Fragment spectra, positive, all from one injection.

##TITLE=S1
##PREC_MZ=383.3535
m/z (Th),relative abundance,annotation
79.0508,53,
83.0846,49,C6H11+
99.1166,39,
100.0821,43,
109.1008,999,C8H13+
110.1036,61,
111.1135,45,
114.0899,43,
127.1120,343,C8H15O+
128.1118,125,
137.1308,39,
173.1154,43,
177.1633,39,
205.1131,63,
213.2030,53,
221.2280,37,
234.2270,47,
239.2329,71,
261.0256,51,
337.1303,39,
338.3426,260,
365.3105,43,
366.3536,53,
367.3570,53,
378.3088,72,
381.2125,106,
381.3001,206,
381.3384,69,
Interpretation: Ion C24H47O3+, likely [M+H]+ of C24H46O3; structure open. A better scan would help confirm this. Elutes at 467 s.

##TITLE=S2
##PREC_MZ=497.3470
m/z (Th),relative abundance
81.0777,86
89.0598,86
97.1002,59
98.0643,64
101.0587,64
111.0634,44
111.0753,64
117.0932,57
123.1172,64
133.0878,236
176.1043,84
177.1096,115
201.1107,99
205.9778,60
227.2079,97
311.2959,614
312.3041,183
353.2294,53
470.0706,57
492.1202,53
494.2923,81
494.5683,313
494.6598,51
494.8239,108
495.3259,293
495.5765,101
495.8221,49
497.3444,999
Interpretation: Best ion formula, uncertain: C28H49O7+. Elutes at 471 s.

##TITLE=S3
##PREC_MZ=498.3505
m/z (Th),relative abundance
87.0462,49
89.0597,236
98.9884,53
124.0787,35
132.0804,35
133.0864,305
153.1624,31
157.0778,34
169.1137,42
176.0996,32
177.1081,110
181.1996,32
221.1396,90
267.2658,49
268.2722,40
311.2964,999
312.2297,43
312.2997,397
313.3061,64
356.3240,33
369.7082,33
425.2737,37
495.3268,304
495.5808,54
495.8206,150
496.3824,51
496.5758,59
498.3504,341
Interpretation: Best ion formula, uncertain: C28H49O7+. What was isolated is the M+1 isotope of that ion. Elutes at 472 s.

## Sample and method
Species: Homo sapiens
Acquired on: maXis
Study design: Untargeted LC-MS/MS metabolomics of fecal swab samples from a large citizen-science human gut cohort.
Material: feces
Extract: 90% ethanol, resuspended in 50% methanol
Clinical group: unhealthy (not otherwise specified)
Data set: AmericanGut3K dataset
Accession: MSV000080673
